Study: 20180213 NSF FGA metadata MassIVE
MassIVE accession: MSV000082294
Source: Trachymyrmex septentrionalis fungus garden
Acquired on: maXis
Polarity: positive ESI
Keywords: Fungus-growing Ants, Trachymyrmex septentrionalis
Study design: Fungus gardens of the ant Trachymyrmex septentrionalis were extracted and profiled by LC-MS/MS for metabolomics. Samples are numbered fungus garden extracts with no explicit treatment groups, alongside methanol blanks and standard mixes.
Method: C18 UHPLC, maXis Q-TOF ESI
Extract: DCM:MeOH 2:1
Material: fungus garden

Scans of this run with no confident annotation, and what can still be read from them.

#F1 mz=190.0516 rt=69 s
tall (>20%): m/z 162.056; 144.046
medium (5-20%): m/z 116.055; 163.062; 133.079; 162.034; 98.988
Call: Mass differences fit CO to 162.056, CH2O2 to 144.046. No confident formula. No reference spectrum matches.

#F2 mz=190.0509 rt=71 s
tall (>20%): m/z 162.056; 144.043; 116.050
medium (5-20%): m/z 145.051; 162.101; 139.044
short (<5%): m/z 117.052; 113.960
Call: Likely Kynurenic acid, O=C(O)c1cc(=O)c2ccccc2[nH]1 (C10H7NO3, [M+H]+). Likely class: Quinolines and derivatives. Confidence 0.78.
Candidates for C10H7NO3 [M+H]+, with the chance of each: Kynurenic acid, O=C(O)c1cc(=O)c2ccccc2[nH]1 (0.78); 8-hydroxy-2-quinolinecarboxylic acid, O=C(O)c1ccc2cccc(O)c2n1 (0.05); something else (0.17)
Peak formulas, by exact mass: 162.056 C9H8NO2+ (loss of CO); 144.043 C9H6NO+ (loss of CH2O2); 116.050 C8H6N+ (loss of C2H2O3)

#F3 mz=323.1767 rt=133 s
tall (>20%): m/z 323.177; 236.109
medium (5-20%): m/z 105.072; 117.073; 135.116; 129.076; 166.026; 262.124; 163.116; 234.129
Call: Tentative composition C20H23N2O2+. A better scan would help confirm this.

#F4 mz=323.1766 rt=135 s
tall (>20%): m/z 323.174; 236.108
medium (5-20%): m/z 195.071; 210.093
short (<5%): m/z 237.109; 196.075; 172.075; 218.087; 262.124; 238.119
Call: Ion C20H23N2O2+, likely [M+H]+ of C20H22N2O2; structure open. Confidence 0.85.
Candidates for C20H22N2O2 [M+H]+, with the chance of each: Gelsemine, C=CC12CN(C)C3C4COC(CC41)C1(C(=O)Nc4ccccc41)C32 (0.24); CC=C1CN2C3CC45C(=O)C3C1CC2C4Nc1ccc(OC)cc15 (0.03); something else (0.73)
Peak formulas, by exact mass: 323.174 precursor; 236.108 C16H14NO+ (loss of C4H9NO); 196.075 C13H10NO+ (loss of C7H13NO); 172.075 C11H10NO+ (loss of C9H13NO)

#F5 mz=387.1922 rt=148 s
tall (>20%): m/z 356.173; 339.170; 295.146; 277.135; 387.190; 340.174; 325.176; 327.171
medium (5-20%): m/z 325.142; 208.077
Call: Ion C21H27N2O5+, likely [M+H]+ of C21H26N2O5; structure open. A better scan would help confirm this. Confidence 0.91.
Peak formulas, by exact mass: 387.190 precursor; 339.170 C20H23N2O3+ (loss of CH4O2); 327.171 C19H23N2O3+ (loss of C2H4O2); 325.142 C20H21O4+ (loss of CH6N2O); 295.146 C18H19N2O2+ (loss of C3H8O3); 277.135 C18H17N2O+ (loss of C3H10O4); 208.077 C14H10NO+ (loss of C7H17NO4)

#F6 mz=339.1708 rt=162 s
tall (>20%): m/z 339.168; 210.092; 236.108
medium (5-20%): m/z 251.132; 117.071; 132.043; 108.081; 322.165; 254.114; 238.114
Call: Ion C20H23N2O3+, likely [M+H]+ of C20H22N2O3; structure open. Confidence 0.83.
Peak formulas, by exact mass: 339.168 precursor; 236.108 C16H14NO+ (loss of C4H9NO2); 210.092 C14H12NO+ (loss of C6H11NO2); 132.043 C8H6NO+; 117.071 C9H9+; 108.081 C7H10N+

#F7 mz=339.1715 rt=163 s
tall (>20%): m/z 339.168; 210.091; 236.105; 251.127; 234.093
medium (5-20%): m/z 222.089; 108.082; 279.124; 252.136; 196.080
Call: Composition C20H23N2O3+; not identified further. A better scan would help confirm this.

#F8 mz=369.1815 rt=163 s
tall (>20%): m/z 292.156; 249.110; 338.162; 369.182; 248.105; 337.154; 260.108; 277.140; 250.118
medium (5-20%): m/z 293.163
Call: Tentative composition C21H25N2O4+. A better scan would help confirm this. Confidence 0.79.
Peak formulas, by exact mass: 369.182 precursor; 337.154 C20H21N2O3+ (loss of CH4O); 293.163 C19H21N2O+ (loss of C2H4O3); 277.140 C16H21O4+ (loss of C5H4N2); 260.108 C18H14NO+ (loss of C3H11NO3); 249.110 C14H17O4+ (loss of C7H8N2); 248.105 C17H14NO+ (loss of C4H11NO3)

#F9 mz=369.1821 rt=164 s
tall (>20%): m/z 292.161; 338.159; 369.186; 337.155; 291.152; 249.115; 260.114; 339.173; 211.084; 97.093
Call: Mass differences fit CH2O to 339.173, CH4O to 337.155. No confident formula. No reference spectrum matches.

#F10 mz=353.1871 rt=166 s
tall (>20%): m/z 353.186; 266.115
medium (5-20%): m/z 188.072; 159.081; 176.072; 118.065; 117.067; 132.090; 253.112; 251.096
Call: Tentative composition C21H25N2O3+. A better scan would help confirm this.

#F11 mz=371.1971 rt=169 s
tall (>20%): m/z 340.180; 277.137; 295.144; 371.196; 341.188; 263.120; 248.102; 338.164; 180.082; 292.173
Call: Tentative composition C21H27N2O4+.

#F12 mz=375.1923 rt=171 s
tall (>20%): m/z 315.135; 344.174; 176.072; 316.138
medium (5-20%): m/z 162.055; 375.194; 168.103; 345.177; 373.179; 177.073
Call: [M+H]+ of C20H26N2O5; a weak lead is CCC1NC2CC3(C(=O)N(OC)c4cc(OC)ccc43)C3OCC2C1C3O or something close to it. Likely class: Gelsemium alkaloids. Confidence 0.58.
Candidates for C20H26N2O5 [M+H]+, with the chance of each: CCC1NC2CC3(C(=O)N(OC)c4cc(OC)ccc43)C3OCC2C1C3O (0.46); something else (0.54)
Peak formulas, by exact mass: 375.194 precursor; 315.135 C17H19N2O4+ (loss of C3H8O); 168.103 C9H14NO2+; 162.055 C9H8NO2+

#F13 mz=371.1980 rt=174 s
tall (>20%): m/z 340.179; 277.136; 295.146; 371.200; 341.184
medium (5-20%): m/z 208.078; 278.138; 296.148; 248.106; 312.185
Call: [M+H]+ of C21H26N2O4; a weak lead is CON1C(=O)C2(c3ccccc31)C1CC3C(CO1)C1C2C3(C(C)O)CN1C or something close to it. Confidence 0.50.
Candidates for C21H26N2O4 [M+H]+, with the chance of each: CON1C(=O)C2(c3ccccc31)C1CC3C(CO1)C1C2C3(C(C)O)CN1C (0.35); something else (0.65)
Peak formulas, by exact mass: 295.146 C18H19N2O2+ (loss of C3H8O2)

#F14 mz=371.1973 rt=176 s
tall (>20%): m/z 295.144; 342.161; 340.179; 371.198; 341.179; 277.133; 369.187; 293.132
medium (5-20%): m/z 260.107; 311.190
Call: Composition C21H27N2O4+; not identified further. A better scan would help confirm this.

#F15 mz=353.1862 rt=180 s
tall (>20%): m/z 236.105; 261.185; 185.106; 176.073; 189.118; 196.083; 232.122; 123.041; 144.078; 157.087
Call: Ion C21H25N2O3+, likely [M+H]+ of C21H24N2O3; structure open. Confidence 0.71.
Peak formulas, by exact mass: 236.105 C16H14NO+ (loss of C5H11NO2); 185.106 C12H13N2+ (loss of C9H12O3); 157.087 C8H13O3+ (loss of C13H12N2)
